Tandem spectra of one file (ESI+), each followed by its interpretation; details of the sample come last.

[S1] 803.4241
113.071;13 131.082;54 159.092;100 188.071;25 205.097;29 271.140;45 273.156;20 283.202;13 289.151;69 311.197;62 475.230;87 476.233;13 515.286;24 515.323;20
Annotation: Fragments with one fitting formula: 159.092 C10H11N2+, 131.082 C5H11N2O2+, 113.071 C5H9N2O+. Possible markers: 159.092 (tryptophan immonium). RT 4.3 min.

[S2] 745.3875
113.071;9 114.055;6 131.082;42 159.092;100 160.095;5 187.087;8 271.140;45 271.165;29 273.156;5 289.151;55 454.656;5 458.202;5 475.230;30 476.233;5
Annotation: Fragments with one fitting formula: 159.092 C10H11N2+, 131.082 C5H11N2O2+, 114.055 C5H8NO2+, 113.071 C5H9N2O+. Possible markers: 159.092 (tryptophan immonium). RT 4.5 min.

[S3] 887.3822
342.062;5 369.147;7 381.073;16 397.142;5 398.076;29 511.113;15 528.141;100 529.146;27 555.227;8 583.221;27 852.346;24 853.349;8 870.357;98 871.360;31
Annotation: Losses from the precursor: NH3 to 870.357, H2O + NH3 to 852.346. RT 4.4 min.

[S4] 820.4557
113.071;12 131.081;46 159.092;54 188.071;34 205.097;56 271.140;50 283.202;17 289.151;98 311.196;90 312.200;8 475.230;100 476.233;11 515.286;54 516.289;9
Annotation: Fragments with one fitting formula: 159.092 C10H11N2+, 131.081 C5H11N2O2+, 113.071 C5H9N2O+. Possible markers: 159.092 (tryptophan immonium). RT 4.2 min.

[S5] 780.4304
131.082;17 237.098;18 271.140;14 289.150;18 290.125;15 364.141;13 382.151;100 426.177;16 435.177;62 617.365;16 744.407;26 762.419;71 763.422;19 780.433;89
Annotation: Losses from the precursor: H2O to 762.419, 2 H2O to 744.407. Fragments with one fitting formula: 131.082 C5H11N2O2+. RT 4.4 min.

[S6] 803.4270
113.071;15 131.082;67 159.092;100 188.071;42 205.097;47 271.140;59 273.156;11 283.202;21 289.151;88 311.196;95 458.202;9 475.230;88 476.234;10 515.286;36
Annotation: Fragments with one fitting formula: 159.092 C10H11N2+, 131.082 C5H11N2O2+, 113.071 C5H9N2O+. Possible markers: 159.092 (tryptophan immonium). RT 4.2 min.

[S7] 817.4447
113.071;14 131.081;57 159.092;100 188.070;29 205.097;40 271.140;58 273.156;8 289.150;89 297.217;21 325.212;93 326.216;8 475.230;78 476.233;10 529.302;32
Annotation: Fragments with one fitting formula: 159.092 C10H11N2+, 131.081 C5H11N2O2+, 113.071 C5H9N2O+. Possible markers: 159.092 (tryptophan immonium). RT 4.5 min.

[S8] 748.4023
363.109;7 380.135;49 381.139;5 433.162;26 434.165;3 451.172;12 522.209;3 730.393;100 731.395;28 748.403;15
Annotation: Losses from the precursor: H2O to 730.393. Candidate ion formulas, none certain: C38H58N3O12+ (100% of fragment height). RT 4.5 min.

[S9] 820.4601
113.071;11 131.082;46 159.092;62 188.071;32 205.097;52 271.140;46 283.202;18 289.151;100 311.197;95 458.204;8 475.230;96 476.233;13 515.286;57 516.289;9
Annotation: Fragments with one fitting formula: 159.092 C10H11N2+, 131.082 C5H11N2O2+, 113.071 C5H9N2O+. Possible markers: 159.092 (tryptophan immonium). RT 4.2 min.

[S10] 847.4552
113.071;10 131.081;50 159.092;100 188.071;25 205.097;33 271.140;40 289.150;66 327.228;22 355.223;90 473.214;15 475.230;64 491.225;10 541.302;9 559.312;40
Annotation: Fragments with one fitting formula: 159.092 C10H11N2+, 131.081 C5H11N2O2+, 113.071 C5H9N2O+. Possible markers: 159.092 (tryptophan immonium). RT 4.2 min.

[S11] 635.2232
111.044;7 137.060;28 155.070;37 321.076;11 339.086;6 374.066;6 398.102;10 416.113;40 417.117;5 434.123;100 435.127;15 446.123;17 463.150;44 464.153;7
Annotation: Candidate ion formulas, none certain: C33H35N2O11+ (98% of fragment height). RT 4.3 min.

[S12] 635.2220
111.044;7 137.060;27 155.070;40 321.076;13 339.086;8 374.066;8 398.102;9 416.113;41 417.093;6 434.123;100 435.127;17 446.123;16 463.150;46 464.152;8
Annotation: Best ion formula, uncertain: C33H35N2O11+. This ion alone may not settle the call. RT 4.5 min.
Assigned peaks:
- 111.044 C6H7O2+
- 137.060 C8H9O2+
- 155.070 C8H11O3+
- 321.076 C19H13O5+
- 339.086 C19H15O6+
- 374.066 C21H12NO6+
- 398.102 C24H16NO5+
- 416.113 C24H18NO6+
- 417.093 C19H17N2O9+
- 434.123 C24H20NO7+
- 446.123 C25H20NO7+
- 463.150 C25H23N2O7+

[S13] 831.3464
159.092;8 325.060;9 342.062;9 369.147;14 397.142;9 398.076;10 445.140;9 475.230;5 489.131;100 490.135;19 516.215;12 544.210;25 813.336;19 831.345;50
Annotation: Losses from the precursor: H2O to 813.336. Fragments with one fitting formula: 159.092 C10H11N2+. RT 4.3 min.

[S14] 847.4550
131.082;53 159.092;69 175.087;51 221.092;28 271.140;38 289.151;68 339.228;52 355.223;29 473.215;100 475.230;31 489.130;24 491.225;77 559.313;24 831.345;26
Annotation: Fragments with one fitting formula: 159.092 C10H11N2+, 131.082 C5H11N2O2+. Possible markers: 159.092 (tryptophan immonium). RT 4.3 min.

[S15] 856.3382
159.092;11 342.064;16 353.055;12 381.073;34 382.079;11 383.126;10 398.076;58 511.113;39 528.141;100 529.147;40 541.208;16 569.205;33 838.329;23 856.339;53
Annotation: Losses from the precursor: H2O to 838.329. Fragments with one fitting formula: 159.092 C10H11N2+. RT 4.4 min.

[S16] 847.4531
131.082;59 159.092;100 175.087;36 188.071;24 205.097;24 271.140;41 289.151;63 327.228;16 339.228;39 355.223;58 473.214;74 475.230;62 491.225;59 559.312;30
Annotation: Fragments with one fitting formula: 159.092 C10H11N2+, 131.082 C5H11N2O2+. Possible markers: 159.092 (tryptophan immonium). RT 4.2 min.

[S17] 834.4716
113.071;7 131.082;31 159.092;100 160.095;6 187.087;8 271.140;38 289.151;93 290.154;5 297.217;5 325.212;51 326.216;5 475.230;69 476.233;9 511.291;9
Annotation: Fragments with one fitting formula: 159.092 C10H11N2+, 131.082 C5H11N2O2+, 113.071 C5H9N2O+. Possible markers: 159.092 (tryptophan immonium). RT 4.3 min.

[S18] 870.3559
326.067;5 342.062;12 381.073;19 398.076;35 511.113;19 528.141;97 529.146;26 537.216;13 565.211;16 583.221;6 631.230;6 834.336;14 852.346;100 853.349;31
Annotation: Losses from the precursor: H2O to 852.346, 2 H2O to 834.336. RT 4.3 min.

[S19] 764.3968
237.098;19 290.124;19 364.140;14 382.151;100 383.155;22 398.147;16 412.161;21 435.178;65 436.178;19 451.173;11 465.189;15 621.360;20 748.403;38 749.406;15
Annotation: Best ion formula, uncertain: C39H54N7O9+. This ion alone may not settle the call. RT 4.4 min.
Assigned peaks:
- 621.360 C30H49N6O8+

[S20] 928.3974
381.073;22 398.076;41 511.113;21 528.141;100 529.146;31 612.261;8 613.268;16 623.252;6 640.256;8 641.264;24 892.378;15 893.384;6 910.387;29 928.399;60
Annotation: Losses from the precursor: H2O to 910.387, 2 H2O to 892.378. RT 4.4 min.

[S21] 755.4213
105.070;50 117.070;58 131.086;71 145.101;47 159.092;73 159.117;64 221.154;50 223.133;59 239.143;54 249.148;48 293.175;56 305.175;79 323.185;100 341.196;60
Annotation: Fragments with one fitting formula: 159.117 C12H15+, 159.092 C10H11N2+, 145.101 C11H13+, 131.086 C10H11+, 117.070 C9H9+, 105.070 C8H9+. Possible markers: 159.092 (tryptophan immonium). RT 4.3 min.

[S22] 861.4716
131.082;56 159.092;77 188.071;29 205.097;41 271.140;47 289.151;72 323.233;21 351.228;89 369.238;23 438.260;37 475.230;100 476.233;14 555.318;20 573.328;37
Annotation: Fragments with one fitting formula: 159.092 C10H11N2+, 131.082 C5H11N2O2+. Possible markers: 159.092 (tryptophan immonium). RT 4.3 min.

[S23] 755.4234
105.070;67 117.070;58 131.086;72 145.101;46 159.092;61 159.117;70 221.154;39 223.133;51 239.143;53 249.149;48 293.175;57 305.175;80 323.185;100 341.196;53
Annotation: Fragments with one fitting formula: 159.117 C12H15+, 159.092 C10H11N2+, 145.101 C11H13+, 131.086 C10H11+, 117.070 C9H9+, 105.070 C8H9+. Possible markers: 159.092 (tryptophan immonium). Candidate ion formulas, none certain: C39H63O14+ (95% of fragment height). RT 4.3 min.

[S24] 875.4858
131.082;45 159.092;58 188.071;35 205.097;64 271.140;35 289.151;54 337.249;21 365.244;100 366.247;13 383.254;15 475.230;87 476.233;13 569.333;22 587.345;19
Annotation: Best ion formula, uncertain: C40H75O20+. This ion alone may not settle the call. Much of the strong signal is not assigned to this ion. RT 4.4 min.

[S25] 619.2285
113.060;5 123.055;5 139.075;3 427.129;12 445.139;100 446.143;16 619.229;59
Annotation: Tentatively Isoquinocycline A, CC(O)C1(O)C(O)CC(OC2c3cc4c(c(O)c3C3CC2(C)OC32C=C3CCN=C3N2)C(=O)c2cccc(O)c2C4=O)OC1C (C33H34N2O10, [M+H]+). RT 4.3 min.
Assigned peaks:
- 113.060 C6H9O2+
- 123.055 C6H7N2O+
- 427.129 C25H19N2O5+
- 445.139 C25H21N2O6+
- 619.229 C33H35N2O10+ (precursor)
Possible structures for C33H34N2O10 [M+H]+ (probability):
- Isoquinocycline A, CC(O)C1(O)C(O)CC(OC2c3cc4c(c(O)c3C3CC2(C)OC32C=C3CCN=C3N2)C(=O)c2cccc(O)c2C4=O)OC1C: 0.55
- other: 0.45

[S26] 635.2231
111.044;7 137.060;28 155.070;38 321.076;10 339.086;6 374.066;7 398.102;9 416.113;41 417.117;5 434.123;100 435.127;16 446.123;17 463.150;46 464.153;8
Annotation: Candidate ion formulas, none certain: C33H35N2O11+ (100% of fragment height). RT 4.2 min.

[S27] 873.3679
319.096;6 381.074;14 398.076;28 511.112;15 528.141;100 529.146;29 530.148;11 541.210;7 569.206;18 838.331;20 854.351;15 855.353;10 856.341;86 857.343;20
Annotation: Losses from the precursor: NH3 to 856.341, H2O + NH3 to 838.331. RT 4.2 min.

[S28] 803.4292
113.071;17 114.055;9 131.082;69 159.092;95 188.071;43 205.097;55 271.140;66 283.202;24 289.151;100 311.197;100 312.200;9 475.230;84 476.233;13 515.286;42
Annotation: Fragments with one fitting formula: 159.092 C10H11N2+, 131.082 C5H11N2O2+, 114.055 C5H8NO2+, 113.071 C5H9N2O+. Possible markers: 159.092 (tryptophan immonium). RT 4.2 min.

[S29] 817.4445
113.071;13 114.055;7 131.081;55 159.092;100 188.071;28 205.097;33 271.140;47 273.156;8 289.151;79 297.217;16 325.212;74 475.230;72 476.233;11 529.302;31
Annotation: Fragments with one fitting formula: 159.092 C10H11N2+, 131.081 C5H11N2O2+, 114.055 C5H8NO2+, 113.071 C5H9N2O+. Possible markers: 159.092 (tryptophan immonium). RT 4.4 min.

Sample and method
Organism: Streptomyces sp.
Acquired on: Q Exactive
Method: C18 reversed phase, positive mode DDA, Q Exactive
Extract: methanol
Time: 14 days
Medium: ISP-2 agar
Material: culture extract
Title: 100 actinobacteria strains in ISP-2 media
